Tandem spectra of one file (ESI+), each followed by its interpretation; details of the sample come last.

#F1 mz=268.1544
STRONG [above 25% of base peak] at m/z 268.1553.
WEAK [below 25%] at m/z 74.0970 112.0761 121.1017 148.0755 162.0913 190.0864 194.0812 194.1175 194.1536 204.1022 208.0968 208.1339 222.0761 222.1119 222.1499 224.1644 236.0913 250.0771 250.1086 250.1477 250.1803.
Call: C14H22NO4+; most likely C14H21NO4 as [M+H]+. No structure assigned. RT = 113 s.
Possible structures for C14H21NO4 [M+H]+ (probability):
3,5-diethoxycarbonyl-1,4-dihydrocollidine, CCOC(=O)C1=C(C)NC(C)=C(C(=O)OCC)C1C (0.24)
Aspersitin, CCC(C)C(=O)C1=C(N)C(C)(O)C(=O)C(C)=C1OC (0.09)
not listed (0.67)
Assigned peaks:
268.1553 = C14H22NO4+ precursor
224.1644 = C13H22NO2+ loss of CO2
222.1499 = C13H20NO2+ loss of CH2O2
208.1339 = C12H18NO2+ loss of C2H4O2
208.0968 = C11H14NO3+ loss of C3H8O
204.1022 = C12H14NO2+ loss of C2H8O2
194.1536 = C12H20NO+ loss of C2H2O3
194.1175 = C11H16NO2+ loss of C3H6O2
194.0812 = C10H12NO3+ loss of C4H10O
190.0864 = C11H12NO2+ loss of C3H10O2
162.0913 = C10H12NO+
148.0755 = C9H10NO+
121.1017 = C9H13+
112.0761 = C6H10NO+
74.0970 = C4H12N+

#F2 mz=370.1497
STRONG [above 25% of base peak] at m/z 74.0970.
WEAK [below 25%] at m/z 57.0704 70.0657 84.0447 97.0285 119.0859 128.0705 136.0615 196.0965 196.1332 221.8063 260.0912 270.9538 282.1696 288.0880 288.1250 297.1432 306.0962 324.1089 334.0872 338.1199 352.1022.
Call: Ion formula probably C17H24NO8+. RT = 122 s.
Assigned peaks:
324.1089 = C15H18NO7+ loss of C2H6O
288.0880 = C15H14NO5+ loss of C2H10O3
196.1332 = C11H18NO2+
196.0965 = C10H14NO3+
136.0615 = C4H10NO4+
128.0705 = C6H10NO2+
119.0859 = C9H11+
97.0285 = C5H5O2+
84.0447 = C4H6NO+
74.0970 = C4H12N+
70.0657 = C4H8N+
57.0704 = C4H9+

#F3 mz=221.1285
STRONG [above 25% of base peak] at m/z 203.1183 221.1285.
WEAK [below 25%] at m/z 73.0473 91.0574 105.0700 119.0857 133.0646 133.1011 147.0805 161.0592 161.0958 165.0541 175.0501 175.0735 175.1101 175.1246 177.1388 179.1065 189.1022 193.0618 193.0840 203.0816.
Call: C12H17N2O2+; most likely C12H16N2O2 as [M+H]+. No structure assigned. RT = 120 s.
Assigned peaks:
221.1285 = C12H17N2O2+ precursor
203.1183 = C12H15N2O+ loss of H2O
189.1022 = C11H13N2O+ loss of CH4O
179.1065 = C11H15O2+ loss of CH2N2
177.1388 = C11H17N2+ loss of CO2
161.0958 = C11H13O+ loss of CH4N2O
161.0592 = C10H9O2+ loss of C2H8N2
147.0805 = C10H11O+ loss of C2H6N2O
133.1011 = C10H13+ loss of C2H4N2O2
133.0646 = C9H9O+ loss of C3H8N2O
119.0857 = C9H11+
105.0700 = C8H9+

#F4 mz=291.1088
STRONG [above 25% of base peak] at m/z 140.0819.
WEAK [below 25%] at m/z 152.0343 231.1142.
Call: Ion formula probably C13H15N4O4+. RT = 120 s.
Assigned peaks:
152.0343 = C7H6NO3+
140.0819 = C6H10N3O+

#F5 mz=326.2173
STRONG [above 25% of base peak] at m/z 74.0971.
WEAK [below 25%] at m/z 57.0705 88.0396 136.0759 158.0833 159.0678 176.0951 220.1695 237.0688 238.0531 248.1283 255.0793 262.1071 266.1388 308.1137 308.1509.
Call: Fragments with one fitting formula: 88.0396 C3H6NO2+, 74.0971 C4H12N+. Ranked ion formulas (unconfirmed): C14H32NO7+, score 0.11. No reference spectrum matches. RT = 111 s

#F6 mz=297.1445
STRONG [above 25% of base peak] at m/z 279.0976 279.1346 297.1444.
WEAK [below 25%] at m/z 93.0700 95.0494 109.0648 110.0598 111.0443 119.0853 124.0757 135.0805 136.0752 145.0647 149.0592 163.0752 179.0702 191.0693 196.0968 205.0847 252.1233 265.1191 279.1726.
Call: Ion formula probably C14H21N2O5+. A better scan would help confirm this. RT = 110 s.
Assigned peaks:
297.1444 = C14H21N2O5+ precursor
279.1346 = C14H19N2O4+ loss of H2O
265.1191 = C13H17N2O4+ loss of CH4O
252.1233 = C13H18NO4+ loss of CH3NO
196.0968 = C10H14NO3+
179.0702 = C10H11O3+
163.0752 = C10H11O2+
149.0592 = C9H9O2+
145.0647 = C10H9O+
136.0752 = C8H10NO+
135.0805 = C9H11O+
124.0757 = C7H10NO+
119.0853 = C9H11+
111.0443 = C6H7O2+
110.0598 = C6H8NO+
109.0648 = C7H9O+
95.0494 = C6H7O+
93.0700 = C7H9+

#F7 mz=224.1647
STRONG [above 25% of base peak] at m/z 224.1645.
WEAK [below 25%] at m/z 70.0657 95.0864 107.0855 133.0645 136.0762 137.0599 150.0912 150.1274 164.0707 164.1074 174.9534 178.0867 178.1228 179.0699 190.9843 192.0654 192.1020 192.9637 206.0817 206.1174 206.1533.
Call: Ion formula probably C13H22NO2+. RT = 119 s

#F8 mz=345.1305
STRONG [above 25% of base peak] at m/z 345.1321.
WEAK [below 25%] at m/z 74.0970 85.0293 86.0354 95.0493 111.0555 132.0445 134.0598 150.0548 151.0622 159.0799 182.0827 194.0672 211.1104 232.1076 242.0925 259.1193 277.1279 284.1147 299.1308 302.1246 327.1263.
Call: Neutral losses: HNCO to 302.1246. Fragments with one fitting formula: 151.0622 C6H7N4O+, 132.0445 C8H6NO+, 111.0555 C5H7N2O+, 95.0493 C6H7O+, 74.0970 C4H12N+. No confident formula. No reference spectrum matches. RT = 121 s

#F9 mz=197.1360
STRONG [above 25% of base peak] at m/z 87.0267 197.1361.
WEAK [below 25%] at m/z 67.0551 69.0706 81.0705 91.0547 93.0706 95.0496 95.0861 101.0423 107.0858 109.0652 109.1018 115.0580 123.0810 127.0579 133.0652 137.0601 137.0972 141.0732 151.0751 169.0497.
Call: Neutral losses: C4H8 to 141.0732. Fragments with one fitting formula: 109.1018 C8H13+, 107.0858 C8H11+, 95.0861 C7H11+, 93.0706 C7H9+, 81.0705 C6H9+. No confident formula. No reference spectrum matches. RT = 118 s

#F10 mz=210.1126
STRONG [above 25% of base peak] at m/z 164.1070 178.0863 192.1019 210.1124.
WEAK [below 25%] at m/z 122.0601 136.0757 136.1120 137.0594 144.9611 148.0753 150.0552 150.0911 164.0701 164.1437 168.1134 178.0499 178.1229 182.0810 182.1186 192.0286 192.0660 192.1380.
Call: C11H16NO3+; most likely C11H15NO3 as [M+H]+. No structure assigned. RT = 109 s.
Assigned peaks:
210.1124 = C11H16NO3+ precursor
192.1019 = C11H14NO2+ loss of H2O
182.1186 = C10H16NO2+ loss of CO
182.0810 = C9H12NO3+ loss of C2H4
178.0863 = C10H12NO2+ loss of CH4O
164.1070 = C10H14NO+ loss of CH2O2
164.0701 = C9H10NO2+ loss of C2H6O
150.0911 = C9H12NO+ loss of C2H4O2
150.0552 = C8H8NO2+ loss of C3H8O
148.0753 = C9H10NO+ loss of C2H6O2
137.0594 = C8H9O2+ loss of C3H7NO
136.1120 = C9H14N+ loss of C2H2O3
136.0757 = C8H10NO+ loss of C3H6O2
122.0601 = C7H8NO+ loss of C4H8O2

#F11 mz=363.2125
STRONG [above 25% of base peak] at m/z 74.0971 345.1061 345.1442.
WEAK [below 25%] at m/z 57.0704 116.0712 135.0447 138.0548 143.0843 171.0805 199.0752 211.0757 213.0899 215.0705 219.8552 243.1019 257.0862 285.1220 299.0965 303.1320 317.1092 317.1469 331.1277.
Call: Fragments with one fitting formula: 116.0712 C5H10NO2+, 74.0971 C4H12N+, 57.0704 C4H9+. No confident formula. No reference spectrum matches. RT = 119 s

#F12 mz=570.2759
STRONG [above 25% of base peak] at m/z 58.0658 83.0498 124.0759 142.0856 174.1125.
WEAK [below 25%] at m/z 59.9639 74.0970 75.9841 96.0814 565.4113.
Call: Ion formula probably C24H44NO14+. RT = 112 s.
Assigned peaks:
174.1125 = C8H16NO3+
124.0759 = C7H10NO+
96.0814 = C6H10N+
83.0498 = C5H7O+
74.0970 = C4H12N+
58.0658 = C3H8N+

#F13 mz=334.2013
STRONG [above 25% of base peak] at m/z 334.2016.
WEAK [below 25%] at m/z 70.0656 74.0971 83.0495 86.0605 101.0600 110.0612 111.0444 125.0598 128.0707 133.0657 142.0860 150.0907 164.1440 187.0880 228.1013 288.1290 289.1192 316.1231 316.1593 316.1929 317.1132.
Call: C19H28NO4+; most likely C19H27NO4 as [M+H]+. No structure assigned. RT = 121 s.
Assigned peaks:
334.2016 = C19H28NO4+ precursor
164.1440 = C11H18N+
142.0860 = C7H12NO2+
133.0657 = C9H9O+
128.0707 = C6H10NO2+
125.0598 = C7H9O2+
111.0444 = C6H7O2+
110.0612 = C6H8NO+
101.0600 = C5H9O2+
86.0605 = C4H8NO+
83.0495 = C5H7O+
74.0971 = C4H12N+
70.0656 = C4H8N+

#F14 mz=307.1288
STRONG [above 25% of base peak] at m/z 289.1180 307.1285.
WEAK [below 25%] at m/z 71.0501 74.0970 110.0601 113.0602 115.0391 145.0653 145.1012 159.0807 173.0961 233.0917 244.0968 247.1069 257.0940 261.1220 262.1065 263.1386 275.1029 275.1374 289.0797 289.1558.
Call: Composition C15H19N2O5+; not identified further. RT = 113 s

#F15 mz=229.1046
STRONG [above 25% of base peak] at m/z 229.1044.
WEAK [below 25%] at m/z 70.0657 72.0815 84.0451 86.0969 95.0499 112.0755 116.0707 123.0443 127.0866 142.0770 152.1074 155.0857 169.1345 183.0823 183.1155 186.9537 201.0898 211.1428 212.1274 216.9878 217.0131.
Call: Fragments with one fitting formula: 155.0857 C12H11+, 152.1074 C9H14NO+, 127.0866 C6H11N2O+, 112.0755 C6H10NO+, 86.0969 C5H12N+, 70.0657 C4H8N+. Commonly read as 86.0969 (leucine or isoleucine immonium), 70.0657 (proline immonium), though other structures fit. No confident formula. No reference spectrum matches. RT = 112 s

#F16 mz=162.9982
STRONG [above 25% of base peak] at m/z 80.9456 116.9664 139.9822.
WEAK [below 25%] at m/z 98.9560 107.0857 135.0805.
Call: Reads as inorganic or metal-containing ion. A better scan would help confirm this. RT = 120 s

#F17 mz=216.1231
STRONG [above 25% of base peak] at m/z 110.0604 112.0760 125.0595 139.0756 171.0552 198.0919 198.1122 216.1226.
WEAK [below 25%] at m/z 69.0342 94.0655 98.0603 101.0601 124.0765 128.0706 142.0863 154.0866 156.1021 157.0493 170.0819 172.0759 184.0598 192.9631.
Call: Composition C10H18NO4+; not identified further. RT = 122 s.
Assigned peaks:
216.1226 = C10H18NO4+ precursor
198.1122 = C10H16NO3+ loss of H2O
170.0819 = C8H12NO3+ loss of C2H6O
157.0493 = C7H9O4+ loss of C3H9N
156.1021 = C8H14NO2+ loss of C2H4O2
154.0866 = C8H12NO2+ loss of C2H6O2
142.0863 = C7H12NO2+ loss of C3H6O2
139.0756 = C8H11O2+ loss of C2H7NO2
128.0706 = C6H10NO2+ loss of C4H8O2
125.0595 = C7H9O2+ loss of C3H9NO2
124.0765 = C7H10NO+ loss of C3H8O3
112.0760 = C6H10NO+
110.0604 = C6H8NO+
101.0601 = C5H9O2+
98.0603 = C5H8NO+
94.0655 = C6H8N+
69.0342 = C4H5O+

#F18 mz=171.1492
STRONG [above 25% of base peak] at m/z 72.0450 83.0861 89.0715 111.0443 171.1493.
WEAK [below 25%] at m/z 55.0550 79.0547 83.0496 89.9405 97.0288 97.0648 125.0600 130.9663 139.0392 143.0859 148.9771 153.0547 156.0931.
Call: C9H19N2O+; most likely C9H18N2O as [M+H]+. No structure assigned. A better scan would help confirm this. RT = 123 s.
Assigned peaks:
171.1493 = C9H19N2O+ precursor
97.0648 = C6H9O+ loss of C3H10N2
89.0715 = C3H9N2O+ loss of C6H10
83.0861 = C6H11+ loss of C3H8N2O
83.0496 = C5H7O+ loss of C4H12N2
79.0547 = C6H7+ loss of C3H12N2O
72.0450 = C3H6NO+ loss of C6H13N
55.0550 = C4H7+

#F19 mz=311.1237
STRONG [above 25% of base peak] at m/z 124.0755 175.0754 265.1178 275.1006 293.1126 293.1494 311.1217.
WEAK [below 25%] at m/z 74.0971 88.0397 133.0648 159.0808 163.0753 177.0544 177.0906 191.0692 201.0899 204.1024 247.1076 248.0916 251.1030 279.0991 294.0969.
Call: Ion formula probably C14H19N2O6+. RT = 114 s.
Assigned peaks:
311.1217 = C14H19N2O6+ precursor
279.0991 = C13H15N2O5+ loss of CH4O
251.1030 = C12H15N2O4+ loss of C2H4O2
248.0916 = C13H14NO4+ loss of CH5NO2
247.1076 = C13H15N2O3+ loss of CH2O2 + H2O
204.1024 = C12H14NO2+
177.0906 = C11H13O2+
177.0544 = C10H9O3+
175.0754 = C11H11O2+
163.0753 = C10H11O2+
159.0808 = C11H11O+
133.0648 = C9H9O+
124.0755 = C7H10NO+
88.0397 = C3H6NO2+
74.0971 = C4H12N+

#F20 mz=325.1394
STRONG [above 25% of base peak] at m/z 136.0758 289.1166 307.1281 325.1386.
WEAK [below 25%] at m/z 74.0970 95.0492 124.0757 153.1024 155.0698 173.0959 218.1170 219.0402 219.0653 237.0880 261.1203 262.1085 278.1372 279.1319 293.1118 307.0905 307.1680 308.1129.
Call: Composition C15H21N2O6+; not identified further. RT = 110 s.
Assigned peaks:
325.1386 = C15H21N2O6+ precursor
308.1129 = C15H18NO6+ loss of NH3
262.1085 = C14H16NO4+ loss of CH5NO2
237.0880 = C11H13N2O4+ loss of C4H8O2
219.0653 = C12H11O4+
173.0959 = C12H13O+
155.0698 = C8H11O3+
153.1024 = C8H13N2O+
136.0758 = C8H10NO+
124.0757 = C7H10NO+
95.0492 = C6H7O+
74.0970 = C4H12N+

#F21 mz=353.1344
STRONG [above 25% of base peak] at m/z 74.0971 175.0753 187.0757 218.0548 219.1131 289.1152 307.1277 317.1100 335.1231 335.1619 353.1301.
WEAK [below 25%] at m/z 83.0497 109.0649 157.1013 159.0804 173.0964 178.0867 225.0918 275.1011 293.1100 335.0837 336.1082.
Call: Ion formula probably C16H21N2O7+. RT = 122 s.
Assigned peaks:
336.1082 = C16H18NO7+ loss of NH3
275.1011 = C11H17NO7+•
225.0918 = C15H13O2+
219.1131 = C12H15N2O2+
218.0548 = C7H10N2O6+•
187.0757 = C12H11O2+
178.0867 = C10H12NO2+
175.0753 = C11H11O2+
173.0964 = C12H13O+
159.0804 = C11H11O+
157.1013 = C12H13+
109.0649 = C7H9O+
83.0497 = C5H7O+
74.0971 = C4H12N+

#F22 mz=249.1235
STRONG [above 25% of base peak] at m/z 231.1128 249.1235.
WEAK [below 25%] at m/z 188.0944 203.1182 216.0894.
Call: C13H17N2O3+; most likely C13H16N2O3 as [M+H]+. No structure assigned. RT = 112 s.
Possible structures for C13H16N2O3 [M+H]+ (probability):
CC1=C(N2CC2)C(=O)C(CCO)=C(N2CC2)C1=O (0.07)
Cc1c(CO)c2c(n1C)C(=O)C=C(N(C)C)C2=O (0.07)
not listed (0.86)
Assigned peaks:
249.1235 = C13H17N2O3+ precursor
231.1128 = C13H15N2O2+ loss of H2O
216.0894 = C12H12N2O2+•
203.1182 = C12H15N2O+ loss of CH2O2

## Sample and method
Source given for the study: environmental samples
Acquired on: Q Exactive HF
Preparation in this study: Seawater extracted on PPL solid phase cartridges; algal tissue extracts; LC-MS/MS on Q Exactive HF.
This injection: extract: PPL solid phase extraction; material: seawater dissolved organic matter; setting: kelp forest site 1; water position: Mid_water
Title: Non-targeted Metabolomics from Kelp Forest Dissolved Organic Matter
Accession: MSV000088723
